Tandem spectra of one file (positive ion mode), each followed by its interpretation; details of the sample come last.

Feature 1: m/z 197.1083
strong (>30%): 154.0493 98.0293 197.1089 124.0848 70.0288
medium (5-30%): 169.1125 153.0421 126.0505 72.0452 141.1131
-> Losses from the precursor: CO to 169.1125. RT 3.9 min.

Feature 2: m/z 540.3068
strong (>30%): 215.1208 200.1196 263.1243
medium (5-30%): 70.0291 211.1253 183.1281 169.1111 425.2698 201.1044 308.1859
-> Low-mass fragments fit 70.0291 C3H4NO+. RT 3.1 min.

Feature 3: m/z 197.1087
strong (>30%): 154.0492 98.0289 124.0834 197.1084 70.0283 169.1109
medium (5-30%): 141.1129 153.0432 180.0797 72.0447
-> No confident match or formula. RT 4.5 min.

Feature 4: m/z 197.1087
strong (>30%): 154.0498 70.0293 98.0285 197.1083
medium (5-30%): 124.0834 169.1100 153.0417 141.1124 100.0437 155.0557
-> Not annotated. RT 4.2 min.

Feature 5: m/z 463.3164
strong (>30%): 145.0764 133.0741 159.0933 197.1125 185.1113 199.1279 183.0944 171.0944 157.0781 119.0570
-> Low-mass fragments fit 145.0764 C9H9N2+. RT 4.7 min.

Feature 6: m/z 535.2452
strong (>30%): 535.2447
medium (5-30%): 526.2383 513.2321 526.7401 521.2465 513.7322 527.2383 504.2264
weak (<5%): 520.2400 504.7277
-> No confident match or formula. RT 4.1 min.

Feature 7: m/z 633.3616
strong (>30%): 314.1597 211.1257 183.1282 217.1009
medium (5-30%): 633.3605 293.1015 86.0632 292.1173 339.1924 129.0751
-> No annotation. RT 2.9 min.

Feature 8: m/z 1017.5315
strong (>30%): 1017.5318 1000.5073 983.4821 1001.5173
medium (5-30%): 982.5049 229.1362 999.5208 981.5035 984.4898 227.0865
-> Losses from the precursor: H2O to 999.5208. RT 3.9 min.

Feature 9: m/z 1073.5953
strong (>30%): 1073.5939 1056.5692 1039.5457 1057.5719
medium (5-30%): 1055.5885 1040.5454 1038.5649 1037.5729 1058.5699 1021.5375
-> Losses from the precursor: NH3 to 1056.5692, 2 H2O to 1037.5729. RT 4.6 min.

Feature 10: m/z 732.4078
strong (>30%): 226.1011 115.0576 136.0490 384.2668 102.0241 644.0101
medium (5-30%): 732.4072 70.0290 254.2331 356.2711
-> Low-mass fragments fit 70.0290 C3H4NO+. RT 4.7 min.

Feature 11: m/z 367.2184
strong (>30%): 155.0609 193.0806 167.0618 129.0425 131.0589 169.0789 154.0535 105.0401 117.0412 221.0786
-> Tentative formulas, best first: C16H36N2O3PS+, score 0.17. Low-mass fragments fit 155.0609 C10H7N2+. RT 4.3 min.

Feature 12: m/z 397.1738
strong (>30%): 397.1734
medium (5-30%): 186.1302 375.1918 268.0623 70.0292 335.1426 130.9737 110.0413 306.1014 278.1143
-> Tentative composition C20H26N2NaO5+. A better scan would help confirm this. RT 4.6 min.

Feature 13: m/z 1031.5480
strong (>30%): 1031.5441 [C54H71N12O9+ precursor] 1014.5230 [C54H68N11O9+ (loss of NH3)] 997.4969 1015.5249 [C54H69N11O9+•]
medium (5-30%): 998.4965 996.5088 [C54H66N11O8+ (loss of H2O + NH3)] 1013.5344 [C54H69N12O8+ (loss of H2O)] 227.0864 1016.5272 995.5242 [C54H67N12O7+ (loss of 2 H2O)]
-> Tentative composition C54H71N12O9+. This ion alone may not settle the call. RT 4.2 min.

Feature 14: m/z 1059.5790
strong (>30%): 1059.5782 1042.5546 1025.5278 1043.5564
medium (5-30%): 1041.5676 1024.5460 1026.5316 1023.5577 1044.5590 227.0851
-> Losses from the precursor: H2O to 1041.5676, 2 H2O to 1023.5577. RT 4.4 min.

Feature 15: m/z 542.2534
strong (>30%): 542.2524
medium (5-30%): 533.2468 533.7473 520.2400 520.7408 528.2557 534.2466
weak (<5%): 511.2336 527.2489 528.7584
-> Not annotated. RT 4.3 min.

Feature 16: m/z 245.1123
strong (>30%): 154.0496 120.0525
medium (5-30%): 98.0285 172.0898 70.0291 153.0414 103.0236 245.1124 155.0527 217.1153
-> Losses from the precursor: C3H9NO2 to 154.0496. Low-mass fragments fit 154.0496 C7H8NO3+, 70.0291 C3H4NO+. RT 2.9 min.

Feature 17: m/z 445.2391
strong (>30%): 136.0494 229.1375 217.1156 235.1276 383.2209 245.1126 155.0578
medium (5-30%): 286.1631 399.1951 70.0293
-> Probably not a sample metabolite as such: magnesium adduct ion, MgC17H38N2O8Na+. RT 3.4 min.

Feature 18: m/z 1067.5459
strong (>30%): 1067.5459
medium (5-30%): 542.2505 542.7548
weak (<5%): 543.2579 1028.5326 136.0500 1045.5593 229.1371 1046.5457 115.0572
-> Low-mass fragments fit 136.0500 C6H6N3O+. RT 4.3 min.

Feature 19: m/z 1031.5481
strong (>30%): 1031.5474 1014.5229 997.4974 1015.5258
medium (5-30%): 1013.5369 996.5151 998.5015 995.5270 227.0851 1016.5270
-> Losses from the precursor: H2O to 1013.5369, 2 H2O to 995.5270. RT 4.1 min.

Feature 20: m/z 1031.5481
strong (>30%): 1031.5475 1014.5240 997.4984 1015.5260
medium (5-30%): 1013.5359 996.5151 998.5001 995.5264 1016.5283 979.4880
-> Losses from the precursor: H2O to 1013.5359, 2 H2O to 995.5264. RT 4.1 min.

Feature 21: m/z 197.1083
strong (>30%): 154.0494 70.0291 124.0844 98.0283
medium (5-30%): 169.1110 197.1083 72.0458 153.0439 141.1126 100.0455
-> Not annotated. RT 4.3 min.

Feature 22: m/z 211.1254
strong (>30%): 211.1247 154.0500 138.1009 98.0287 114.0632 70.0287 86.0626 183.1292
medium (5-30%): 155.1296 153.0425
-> Losses from the precursor: CO to 183.1292. RT 4.5 min.

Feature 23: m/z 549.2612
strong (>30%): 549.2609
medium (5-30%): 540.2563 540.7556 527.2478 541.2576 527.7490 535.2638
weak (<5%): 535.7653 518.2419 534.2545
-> No annotation. RT 4.4 min.

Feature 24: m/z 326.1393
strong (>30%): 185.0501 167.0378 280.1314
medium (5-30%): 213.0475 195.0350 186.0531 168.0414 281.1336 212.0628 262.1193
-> Tentative composition C19H20NO4+. Some main peaks are unassigned, so the spectrum may be mixed. RT 4.7 min.

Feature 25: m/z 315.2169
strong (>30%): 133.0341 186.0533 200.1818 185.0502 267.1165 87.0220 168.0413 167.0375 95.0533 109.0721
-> No confident match or formula. RT 4.4 min.

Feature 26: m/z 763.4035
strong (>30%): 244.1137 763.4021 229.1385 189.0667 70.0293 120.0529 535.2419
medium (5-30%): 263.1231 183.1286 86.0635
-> Low-mass fragments fit 70.0293 C3H4NO+. RT 4.0 min.

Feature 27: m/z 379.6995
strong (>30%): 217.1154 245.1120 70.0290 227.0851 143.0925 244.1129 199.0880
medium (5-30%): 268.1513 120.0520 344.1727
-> Low-mass fragments fit 143.0925 C5H11N4O+, 70.0290 C3H4NO+. RT 3.2 min.

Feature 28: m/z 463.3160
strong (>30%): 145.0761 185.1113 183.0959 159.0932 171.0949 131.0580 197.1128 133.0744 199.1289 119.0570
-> Low-mass fragments fit 145.0761 C9H9N2+. RT 4.7 min.

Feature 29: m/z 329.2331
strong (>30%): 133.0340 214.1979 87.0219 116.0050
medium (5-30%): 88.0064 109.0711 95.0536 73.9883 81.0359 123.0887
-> No annotation. RT 4.6 min.

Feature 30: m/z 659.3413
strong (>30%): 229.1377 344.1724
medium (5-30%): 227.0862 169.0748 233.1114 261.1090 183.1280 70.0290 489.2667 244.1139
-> Low-mass fragments fit 70.0290 C3H4NO+. RT 3.1 min.

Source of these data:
Organism: Staphylococcus sp.
Acquired on: impact HD
Sample metadata: extract: SPE HLB, 100% MeOH elution; material: culture extract of skin isolate; setting: human skin isolate; medium: TSB
Study: Human Skin Microbiome Isolates
MassIVE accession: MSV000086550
